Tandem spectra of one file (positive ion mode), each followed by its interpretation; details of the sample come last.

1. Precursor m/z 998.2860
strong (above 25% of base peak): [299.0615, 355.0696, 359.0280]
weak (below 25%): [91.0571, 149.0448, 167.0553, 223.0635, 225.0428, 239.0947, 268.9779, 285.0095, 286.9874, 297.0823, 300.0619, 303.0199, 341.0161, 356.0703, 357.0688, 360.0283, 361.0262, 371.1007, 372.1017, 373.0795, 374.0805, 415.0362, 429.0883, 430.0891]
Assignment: Likely siloxane background ion. Confidence 0.95. tR 11.3 min.

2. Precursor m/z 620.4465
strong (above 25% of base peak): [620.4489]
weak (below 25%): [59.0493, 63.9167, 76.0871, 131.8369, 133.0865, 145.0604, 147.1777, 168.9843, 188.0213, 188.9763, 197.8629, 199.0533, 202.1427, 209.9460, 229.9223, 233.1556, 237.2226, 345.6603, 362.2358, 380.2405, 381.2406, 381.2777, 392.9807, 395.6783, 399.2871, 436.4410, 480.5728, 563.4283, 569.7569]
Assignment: Fragments with one fitting formula: 145.0604 C5H9N2O3+, 76.0871 C2H10N3+. tR 11.3 min.

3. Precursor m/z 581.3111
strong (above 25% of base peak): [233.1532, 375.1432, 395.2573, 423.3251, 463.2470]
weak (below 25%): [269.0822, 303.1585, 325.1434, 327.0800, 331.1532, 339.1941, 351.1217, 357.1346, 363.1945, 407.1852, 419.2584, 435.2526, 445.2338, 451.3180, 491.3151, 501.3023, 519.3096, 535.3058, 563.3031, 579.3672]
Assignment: Tentative composition C34H45O8+. Confidence 0.78. tR 11.4 min.
Peak formulas, by exact mass: 233.1532: C15H21O2+ | 303.1585: C18H23O4+ | 331.1532: C19H23O5+ | 339.1941: C22H27O3+ | 351.1217: C21H19O5+ | 363.1945: C24H27O3+ | 375.1432: C20H23O7+ | 395.2573: C26H35O3+ | 407.1852: C25H27O5+ | 419.2584: C28H35O3+ | 435.2526: C28H35O4+ | 451.3180: C30H43O3+ | 463.2470: C29H35O5+ | 491.3151: C32H43O4+ | 519.3096: C33H43O5+

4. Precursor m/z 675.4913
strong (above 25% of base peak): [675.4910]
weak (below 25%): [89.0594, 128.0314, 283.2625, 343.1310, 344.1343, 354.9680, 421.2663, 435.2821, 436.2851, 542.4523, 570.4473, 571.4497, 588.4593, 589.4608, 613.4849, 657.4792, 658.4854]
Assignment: Tentatively CC(C)CCCCCCCC=CCCC(=O)OC(CCCCCCCCCCCC(C)C)CC(=O)NCC(=O)NC(CO)C(=O)O or a related isomer (C37H68N2O7, [M+Na]+). Confidence 0.52. tR 11.5 min.
Peak formulas, by exact mass: 128.0314: C3H7NNaO3+ | 283.2625: C18H35O2+ | 421.2663: C21H38N2NaO5+ | 435.2821: C22H40N2NaO5+ | 542.4523: C33H61NNaO3+ | 570.4473: C34H61NNaO4+ | 657.4792: C37H66N2NaO6+ | 658.4854: C37H67N2NaO6+• | 675.4910: C37H68N2NaO7+ precursor
Possible structures for C37H68N2O7 [M+Na]+ (probability): CC(C)CCCCCCCC=CCCC(=O)OC(CCCCCCCCCCCC(C)C)CC(=O)NCC(=O)NC(CO)C(=O)O (0.38) | CCCCCC=CCCCCCCCC(=O)OC(CCCCCCCC)CCCCCCCC(=O)NCC(=O)NC(CO)C(=O)O (0.13) | CCCCCC=CCCCCCCCC(=O)OC(CCCCCCC)CCCCCCCCC(=O)NCC(=O)NC(CO)C(=O)O (in silico) (0.03) | none of these (0.46)

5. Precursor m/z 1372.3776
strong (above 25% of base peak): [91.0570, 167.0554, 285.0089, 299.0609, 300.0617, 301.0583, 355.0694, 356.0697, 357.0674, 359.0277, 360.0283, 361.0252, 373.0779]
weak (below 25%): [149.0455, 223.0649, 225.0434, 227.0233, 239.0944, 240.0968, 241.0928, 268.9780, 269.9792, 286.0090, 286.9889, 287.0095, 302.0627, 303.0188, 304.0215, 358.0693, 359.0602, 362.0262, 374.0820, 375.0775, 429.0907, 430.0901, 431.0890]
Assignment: Likely siloxane background ion. Confidence 0.95. tR 11.6 min.

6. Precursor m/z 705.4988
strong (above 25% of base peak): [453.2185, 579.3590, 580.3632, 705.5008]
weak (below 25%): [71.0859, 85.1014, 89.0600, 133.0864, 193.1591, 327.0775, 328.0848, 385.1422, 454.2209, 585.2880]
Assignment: Tentative composition C45H70O4P+. Class: Organic phosphoric acids and derivatives. Confidence 0.72. tR 11.6 min.
Peak formulas, by exact mass: 71.0859: C5H11+ | 85.1014: C6H13+ | 193.1591: C13H21O+ | 327.0775: C18H16O4P+ | 453.2185: C27H34O4P+ | 579.3590: C36H52O4P+ | 705.5008: C45H70O4P+ precursor
Possible structures for C45H69O4P [M+H]+ (probability): tris(4-nonylphenyl) phosphate, CCCCCCCCCc1ccc(OP(=O)(Oc2ccc(CCCCCCCCC)cc2)Oc2ccc(CCCCCCCCC)cc2)cc1 (0.09) | tris(2-nonylphenyl) phosphate, CCCCCCCCCc1ccccc1OP(=O)(Oc1ccccc1CCCCCCCCC)Oc1ccccc1CCCCCCCCC (0.08) | tris[2-(7-methyloctyl)phenyl] phosphate, CC(C)CCCCCCc1ccccc1OP(=O)(Oc1ccccc1CCCCCCC(C)C)Oc1ccccc1CCCCCCC(C)C (0.04) | none of these (0.79)

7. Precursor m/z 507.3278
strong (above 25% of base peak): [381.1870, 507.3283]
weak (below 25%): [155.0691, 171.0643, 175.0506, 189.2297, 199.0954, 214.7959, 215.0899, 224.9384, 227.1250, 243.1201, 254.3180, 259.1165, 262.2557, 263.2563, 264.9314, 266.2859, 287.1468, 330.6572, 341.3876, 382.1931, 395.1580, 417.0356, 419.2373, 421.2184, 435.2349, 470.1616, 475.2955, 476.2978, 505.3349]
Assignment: C27H48NaO7+; most likely C27H48O7 as [M+Na]+. No structure assigned. Confidence 0.81. tR 11.7 min.
Peak formulas, by exact mass: 155.0691: C8H11O3+ | 171.0643: C8H11O4+ | 199.0954: C10H15O4+ | 227.1250: C10H20NaO4+ | 243.1201: C10H20NaO5+ | 259.1165: C12H19O6+ | 287.1468: C12H24NaO6+ | 381.1870: C18H30NaO7+ | 421.2184: C21H34NaO7+ | 435.2349: C22H36NaO7+ | 507.3283: C27H48NaO7+ precursor
Possible structures for C27H48O7 [M+Na]+ (probability): CCCCCCC(C)(C)c1ccc(OCCOCCOCCOCCOCCOCCO)cc1 (0.19) | CCC(C)(CC(C)(C)C)c1ccc(OCCOCCOCCOCCOCCOCCO)cc1 (in silico) (0.04) | CCCCCC(C)(CC)c1ccc(OCCOCCOCCOCCOCCOCCO)cc1 (0.03) | CCC(C)(C)CC(C)(C)c1ccc(OCCOCCOCCOCCOCCOCCO)cc1 (in silico) (0.03) | none of these (0.71)

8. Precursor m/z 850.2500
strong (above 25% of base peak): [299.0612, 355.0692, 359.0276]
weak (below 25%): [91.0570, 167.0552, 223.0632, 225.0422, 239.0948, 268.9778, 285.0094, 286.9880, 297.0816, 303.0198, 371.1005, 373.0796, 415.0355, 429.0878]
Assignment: Likely siloxane background ion. Confidence 0.95. tR 11.7 min.

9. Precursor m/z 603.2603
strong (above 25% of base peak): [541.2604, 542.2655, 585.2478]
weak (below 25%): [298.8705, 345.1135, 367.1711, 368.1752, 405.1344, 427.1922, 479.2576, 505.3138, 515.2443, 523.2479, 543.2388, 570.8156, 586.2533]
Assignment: Losses from the precursor: H2O to 585.2478, C2H4O2 to 543.2388. tR 12.3 min.

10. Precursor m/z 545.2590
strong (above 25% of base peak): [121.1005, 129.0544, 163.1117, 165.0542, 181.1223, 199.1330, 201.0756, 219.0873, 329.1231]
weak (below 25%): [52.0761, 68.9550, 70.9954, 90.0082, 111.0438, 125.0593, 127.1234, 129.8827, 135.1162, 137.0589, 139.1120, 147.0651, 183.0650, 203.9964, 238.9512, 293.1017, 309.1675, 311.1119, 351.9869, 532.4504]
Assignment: Tentative composition C26H41O12+. Confidence 0.81. tR 12.3 min.
Peak formulas, by exact mass: 111.0438: C6H7O2+ | 121.1005: C9H13+ | 125.0593: C7H9O2+ | 129.0544: C6H9O3+ | 135.1162: C10H15+ | 137.0589: C8H9O2+ | 139.1120: C9H15O+ | 147.0651: C6H11O4+ | 163.1117: C11H15O+ | 165.0542: C9H9O3+ | 181.1223: C11H17O2+ | 183.0650: C9H11O4+ | 199.1330: C11H19O3+ | 201.0756: C9H13O5+ | 293.1017: C15H17O6+ | 311.1119: C15H19O7+ | 329.1231: C15H21O8+

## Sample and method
Organism or sample type: Ostreopsis
Mass spectrometer: LTQ Orbitrap Elite
Run details: extract: PPL solid phase extraction at pH 8; method: HCD 25 fragmentation; material: culture supernatant
Study: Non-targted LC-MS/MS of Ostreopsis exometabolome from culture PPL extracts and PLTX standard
